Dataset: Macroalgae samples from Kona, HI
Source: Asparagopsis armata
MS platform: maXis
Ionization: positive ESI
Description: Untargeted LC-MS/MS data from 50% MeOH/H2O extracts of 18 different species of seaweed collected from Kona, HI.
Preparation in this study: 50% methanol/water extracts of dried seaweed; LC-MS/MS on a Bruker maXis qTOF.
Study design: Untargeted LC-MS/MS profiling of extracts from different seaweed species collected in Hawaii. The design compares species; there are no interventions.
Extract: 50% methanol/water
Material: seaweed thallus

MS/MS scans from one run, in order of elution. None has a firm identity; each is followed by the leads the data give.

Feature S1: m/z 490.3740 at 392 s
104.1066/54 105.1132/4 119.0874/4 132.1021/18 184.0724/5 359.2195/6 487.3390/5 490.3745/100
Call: Fragments with one fitting formula: 132.1021 C6H14NO2+, 105.1132 C3H13N4+, 104.1066 C5H14NO+. Commonly read as 104.1066 (choline), though other structures fit. Candidate ion formulas, none certain: C26H52NO7+ (61% of fragment height). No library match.

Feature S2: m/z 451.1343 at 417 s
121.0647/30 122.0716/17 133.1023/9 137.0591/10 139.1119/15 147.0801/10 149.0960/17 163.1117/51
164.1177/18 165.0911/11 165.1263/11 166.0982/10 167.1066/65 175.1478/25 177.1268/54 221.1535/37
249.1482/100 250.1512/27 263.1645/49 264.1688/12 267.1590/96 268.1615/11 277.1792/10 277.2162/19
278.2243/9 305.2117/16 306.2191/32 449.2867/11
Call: Fragments with one fitting formula: 163.1117 C11H15O+, 149.0960 C10H13O+, 121.0647 C8H9O+. No formula scored well. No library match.

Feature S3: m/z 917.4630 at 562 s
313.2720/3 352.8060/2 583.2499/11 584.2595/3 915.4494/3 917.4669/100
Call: Tentative composition C46H66N6NaO12+.

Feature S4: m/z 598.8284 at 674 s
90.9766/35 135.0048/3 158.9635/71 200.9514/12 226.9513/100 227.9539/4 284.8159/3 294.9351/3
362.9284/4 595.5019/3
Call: Reads as inorganic or metal-containing ion.
